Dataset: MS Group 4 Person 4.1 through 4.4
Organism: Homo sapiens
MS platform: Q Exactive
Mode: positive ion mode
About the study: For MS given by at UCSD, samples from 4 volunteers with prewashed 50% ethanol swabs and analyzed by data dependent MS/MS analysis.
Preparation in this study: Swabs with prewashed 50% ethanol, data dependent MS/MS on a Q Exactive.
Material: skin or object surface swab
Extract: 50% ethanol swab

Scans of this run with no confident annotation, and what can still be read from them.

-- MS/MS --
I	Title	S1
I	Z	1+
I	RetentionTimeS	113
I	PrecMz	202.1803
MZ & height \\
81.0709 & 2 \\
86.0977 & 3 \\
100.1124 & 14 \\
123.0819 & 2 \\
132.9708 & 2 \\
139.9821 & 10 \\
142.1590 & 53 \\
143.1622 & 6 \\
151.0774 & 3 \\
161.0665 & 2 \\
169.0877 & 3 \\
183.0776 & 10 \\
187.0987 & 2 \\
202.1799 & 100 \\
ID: The ion is C11H24NO2+. This scan alone may not settle the call. Confidence 0.90.

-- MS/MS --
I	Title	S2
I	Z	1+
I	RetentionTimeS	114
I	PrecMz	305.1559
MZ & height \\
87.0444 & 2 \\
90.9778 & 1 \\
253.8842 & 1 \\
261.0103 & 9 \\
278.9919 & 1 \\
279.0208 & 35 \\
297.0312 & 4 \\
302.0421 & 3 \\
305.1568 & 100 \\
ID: The ion is C12H26NaO7+. Another ion of the same compound would help confirm this.

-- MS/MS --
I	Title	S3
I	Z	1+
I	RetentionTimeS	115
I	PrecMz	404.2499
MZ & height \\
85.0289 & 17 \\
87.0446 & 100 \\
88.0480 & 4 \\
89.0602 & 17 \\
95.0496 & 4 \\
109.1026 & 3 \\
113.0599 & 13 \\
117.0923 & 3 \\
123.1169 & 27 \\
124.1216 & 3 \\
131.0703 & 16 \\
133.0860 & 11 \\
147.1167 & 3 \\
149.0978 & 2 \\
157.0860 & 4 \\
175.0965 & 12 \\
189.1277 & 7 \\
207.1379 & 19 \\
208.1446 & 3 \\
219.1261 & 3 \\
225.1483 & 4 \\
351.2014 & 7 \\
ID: Tentative composition C16H38NO10+. Another ion of the same compound would help confirm this. Confidence 0.56.
Peak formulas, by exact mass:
- 85.0289 = C4H5O2+
- 87.0446 = C4H7O2+
- 89.0602 = C4H9O2+
- 113.0599 = C6H9O2+
- 123.1169 = C9H15+
- 131.0703 = C6H11O3+
- 157.0860 = C8H13O3+
- 175.0965 = C8H15O4+
- 189.1277 = C13H17O+
- 207.1379 = C13H19O2+
- 225.1483 = C13H21O3+
- 351.2014 = C16H31O8+ loss of 2 H2O + NH3

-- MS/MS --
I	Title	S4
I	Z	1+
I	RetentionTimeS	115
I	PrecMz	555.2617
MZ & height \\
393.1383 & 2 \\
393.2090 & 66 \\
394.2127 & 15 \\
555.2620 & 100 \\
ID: Ion C22H44NaO14+, likely [M+Na]+ of C22H44O14; structure open. Confidence 0.78.
Peak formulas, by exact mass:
- 393.2090 = C16H34NaO9+
- 555.2620 = C22H44NaO14+ precursor
Ranked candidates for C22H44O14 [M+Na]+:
- OCCOCCOCCOCCOCCOCCOCCOCCOC1OC(CO)C(O)C(O)C1O (in silico) 0.18
- something else 0.82

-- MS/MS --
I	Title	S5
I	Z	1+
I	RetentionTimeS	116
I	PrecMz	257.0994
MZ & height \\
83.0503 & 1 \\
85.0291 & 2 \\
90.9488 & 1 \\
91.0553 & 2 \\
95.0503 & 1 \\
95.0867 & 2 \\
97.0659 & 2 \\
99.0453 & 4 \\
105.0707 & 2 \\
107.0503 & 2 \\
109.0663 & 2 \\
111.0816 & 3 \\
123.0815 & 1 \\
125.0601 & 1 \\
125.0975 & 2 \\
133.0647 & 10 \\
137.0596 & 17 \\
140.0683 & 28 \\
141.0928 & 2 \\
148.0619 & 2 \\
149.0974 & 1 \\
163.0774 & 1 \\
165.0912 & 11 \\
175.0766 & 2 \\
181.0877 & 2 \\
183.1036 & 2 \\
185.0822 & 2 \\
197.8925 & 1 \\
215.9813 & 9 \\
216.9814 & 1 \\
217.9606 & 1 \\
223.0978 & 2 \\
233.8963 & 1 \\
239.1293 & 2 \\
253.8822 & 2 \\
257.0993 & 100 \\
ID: Ion C10H18NaO6+, likely [M+Na]+ of C10H18O6; structure open. Another ion of the same compound would help confirm this. Confidence 0.90.
Peak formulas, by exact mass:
- 83.0503 = C5H7O+
- 85.0291 = C4H5O2+
- 91.0553 = C7H7+
- 95.0503 = C6H7O+
- 95.0867 = C7H11+
- 97.0659 = C6H9O+
- 105.0707 = C8H9+
- 107.0503 = C7H7O+
- 111.0816 = C7H11O+
- 123.0815 = C8H11O+
- 125.0601 = C7H9O2+
- 133.0647 = C9H9O+
- 137.0596 = C8H9O2+
- 165.0912 = C10H13O2+ loss of H5NaO4
- 185.0822 = C9H13O4+ loss of CH5NaO2
- 257.0993 = C10H18NaO6+ precursor

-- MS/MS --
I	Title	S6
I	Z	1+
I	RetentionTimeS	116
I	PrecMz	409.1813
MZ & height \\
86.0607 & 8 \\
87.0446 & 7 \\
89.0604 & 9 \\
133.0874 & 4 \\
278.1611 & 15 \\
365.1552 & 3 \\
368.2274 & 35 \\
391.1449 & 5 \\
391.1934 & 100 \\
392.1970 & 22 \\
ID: Fragments with one fitting formula: 89.0604 C4H9O2+, 87.0446 C4H7O2+, 86.0607 C4H8NO+. No formula scored well. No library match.

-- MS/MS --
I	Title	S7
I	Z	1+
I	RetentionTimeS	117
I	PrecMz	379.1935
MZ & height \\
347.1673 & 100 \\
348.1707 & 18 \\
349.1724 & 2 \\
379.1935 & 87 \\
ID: Tentative composition C22H24FN4O+. Confidence 0.56.
Peak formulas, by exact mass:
- 347.1673 = C21H20FN4+ loss of CH4O
- 379.1935 = C22H24FN4O+ precursor

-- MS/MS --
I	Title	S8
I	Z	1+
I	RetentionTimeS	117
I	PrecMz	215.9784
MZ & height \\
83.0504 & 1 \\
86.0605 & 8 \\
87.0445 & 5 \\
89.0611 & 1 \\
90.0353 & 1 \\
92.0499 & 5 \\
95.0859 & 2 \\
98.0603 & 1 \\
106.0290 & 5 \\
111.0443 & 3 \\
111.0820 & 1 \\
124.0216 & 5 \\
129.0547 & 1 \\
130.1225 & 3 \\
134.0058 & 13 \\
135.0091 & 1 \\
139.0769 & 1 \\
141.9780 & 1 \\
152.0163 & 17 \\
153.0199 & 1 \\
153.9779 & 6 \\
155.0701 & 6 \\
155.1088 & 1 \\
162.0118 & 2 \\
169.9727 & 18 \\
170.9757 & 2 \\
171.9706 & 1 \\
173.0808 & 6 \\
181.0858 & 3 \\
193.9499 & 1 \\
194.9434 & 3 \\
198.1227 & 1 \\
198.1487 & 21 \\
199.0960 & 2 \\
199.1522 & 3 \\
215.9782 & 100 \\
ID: The ion is C7H6NO3S2+. Confidence 1.00.
Peak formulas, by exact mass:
- 92.0499 = C6H6N+
- 106.0290 = C6H4NO+
- 124.0216 = C6H6NS+ loss of CO3S
- 134.0058 = C7H4NS+ loss of H2O3S
- 141.9780 = C5H4NS2+ loss of C2H2O3
- 152.0163 = C7H6NOS+ loss of O2S
- 153.9779 = C6H4NS2+ loss of CH2O3
- 169.9727 = C6H4NOS2+ loss of CH2O2
- 215.9782 = C7H6NO3S2+ precursor

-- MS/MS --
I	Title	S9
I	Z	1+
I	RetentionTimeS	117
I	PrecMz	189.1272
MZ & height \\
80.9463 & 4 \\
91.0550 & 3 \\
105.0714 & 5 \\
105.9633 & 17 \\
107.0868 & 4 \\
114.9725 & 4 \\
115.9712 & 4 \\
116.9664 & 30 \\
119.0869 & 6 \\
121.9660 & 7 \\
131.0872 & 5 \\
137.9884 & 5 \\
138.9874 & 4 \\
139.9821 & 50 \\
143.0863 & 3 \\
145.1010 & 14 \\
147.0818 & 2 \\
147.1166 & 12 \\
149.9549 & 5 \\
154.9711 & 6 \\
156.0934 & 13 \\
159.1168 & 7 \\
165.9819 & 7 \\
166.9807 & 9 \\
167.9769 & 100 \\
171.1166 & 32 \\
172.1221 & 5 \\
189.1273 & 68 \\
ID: Tentative composition C13H17O+. Much of the strong signal is not assigned to this ion.

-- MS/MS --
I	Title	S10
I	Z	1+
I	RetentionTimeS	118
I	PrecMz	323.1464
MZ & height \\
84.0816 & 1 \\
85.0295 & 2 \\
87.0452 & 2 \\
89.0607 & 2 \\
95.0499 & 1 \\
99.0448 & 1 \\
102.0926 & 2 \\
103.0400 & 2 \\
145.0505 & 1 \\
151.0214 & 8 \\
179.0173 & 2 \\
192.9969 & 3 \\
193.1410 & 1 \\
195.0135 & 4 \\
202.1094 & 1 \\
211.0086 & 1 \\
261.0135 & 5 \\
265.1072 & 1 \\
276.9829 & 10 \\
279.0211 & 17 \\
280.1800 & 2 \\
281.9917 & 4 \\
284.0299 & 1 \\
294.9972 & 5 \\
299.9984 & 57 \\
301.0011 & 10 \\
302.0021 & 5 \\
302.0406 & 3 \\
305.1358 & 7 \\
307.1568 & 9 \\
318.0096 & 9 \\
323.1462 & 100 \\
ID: Tentative composition C15H24NaO6+. This scan alone may not settle the call.

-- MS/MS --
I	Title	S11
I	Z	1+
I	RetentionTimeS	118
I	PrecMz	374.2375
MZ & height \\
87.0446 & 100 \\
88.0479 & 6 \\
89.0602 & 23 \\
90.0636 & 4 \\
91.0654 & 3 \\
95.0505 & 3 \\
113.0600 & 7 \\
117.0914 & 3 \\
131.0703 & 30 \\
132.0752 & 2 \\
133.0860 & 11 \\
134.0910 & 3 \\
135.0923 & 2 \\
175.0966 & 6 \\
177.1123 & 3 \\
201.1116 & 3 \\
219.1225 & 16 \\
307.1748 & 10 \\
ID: Fragments with one fitting formula: 89.0602 C4H9O2+, 87.0446 C4H7O2+. Often a marker: 89.0602 (polyethylene glycol unit); isomers are possible. Formula candidates: C19H36NO4S+ (66% of fragment height). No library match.

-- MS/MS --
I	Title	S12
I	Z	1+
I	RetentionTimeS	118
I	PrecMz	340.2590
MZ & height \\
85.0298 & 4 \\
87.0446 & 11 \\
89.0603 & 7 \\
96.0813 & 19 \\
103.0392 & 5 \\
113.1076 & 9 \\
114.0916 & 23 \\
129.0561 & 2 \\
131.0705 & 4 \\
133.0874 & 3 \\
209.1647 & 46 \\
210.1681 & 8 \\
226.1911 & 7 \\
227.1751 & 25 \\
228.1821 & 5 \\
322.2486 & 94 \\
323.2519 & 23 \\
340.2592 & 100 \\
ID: Likely O=C1CCCCCNC(=O)CCCCCNC(=O)CCCCCN1 (C18H33N3O3, [M+H]+). Confidence 0.73.
Peak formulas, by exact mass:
- 87.0446 = C4H7O2+
- 96.0813 = C6H10N+
- 103.0392 = C4H7O3+
- 113.1076 = C6H13N2+
- 114.0916 = C6H12NO+
- 131.0705 = C6H11O3+
- 209.1647 = C12H21N2O+
- 226.1911 = C12H24N3O+
- 227.1751 = C12H23N2O2+
- 322.2486 = C18H32N3O2+ loss of H2O
- 340.2592 = C18H34N3O3+ precursor
Ranked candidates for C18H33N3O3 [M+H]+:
- O=C1CCCCCNC(=O)CCCCCNC(=O)CCCCCN1 0.73
- something else 0.27

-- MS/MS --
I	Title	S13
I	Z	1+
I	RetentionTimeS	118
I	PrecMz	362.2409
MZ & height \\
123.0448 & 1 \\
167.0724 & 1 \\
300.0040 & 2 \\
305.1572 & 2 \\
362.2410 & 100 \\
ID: The ion is C18H33N3NaO3+. Another ion of the same compound would help confirm this.

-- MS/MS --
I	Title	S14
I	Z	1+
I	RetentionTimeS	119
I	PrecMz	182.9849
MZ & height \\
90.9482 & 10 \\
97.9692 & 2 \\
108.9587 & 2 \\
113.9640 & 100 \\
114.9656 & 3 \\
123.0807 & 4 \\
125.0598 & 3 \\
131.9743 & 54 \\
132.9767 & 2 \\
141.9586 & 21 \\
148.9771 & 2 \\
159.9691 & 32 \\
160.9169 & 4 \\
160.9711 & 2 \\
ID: Reads as inorganic or metal-containing ion. Confidence 0.80.

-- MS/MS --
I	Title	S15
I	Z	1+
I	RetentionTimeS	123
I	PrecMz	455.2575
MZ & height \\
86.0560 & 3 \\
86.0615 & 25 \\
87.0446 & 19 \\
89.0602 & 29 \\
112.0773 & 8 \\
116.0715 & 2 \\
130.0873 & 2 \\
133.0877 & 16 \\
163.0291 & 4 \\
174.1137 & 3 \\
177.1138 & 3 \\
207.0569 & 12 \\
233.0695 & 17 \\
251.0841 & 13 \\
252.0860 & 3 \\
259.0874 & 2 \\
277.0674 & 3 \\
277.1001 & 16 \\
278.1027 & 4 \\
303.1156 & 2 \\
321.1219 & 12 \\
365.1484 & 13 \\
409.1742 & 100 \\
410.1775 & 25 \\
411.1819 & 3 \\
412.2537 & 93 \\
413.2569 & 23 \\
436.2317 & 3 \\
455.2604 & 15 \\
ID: Precursor loses HNCO to 412.2537. Fragments with one fitting formula: 89.0602 C4H9O2+, 87.0446 C4H7O2+. Often a marker: 89.0602 (polyethylene glycol unit); isomers are possible. No formula scored well. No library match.
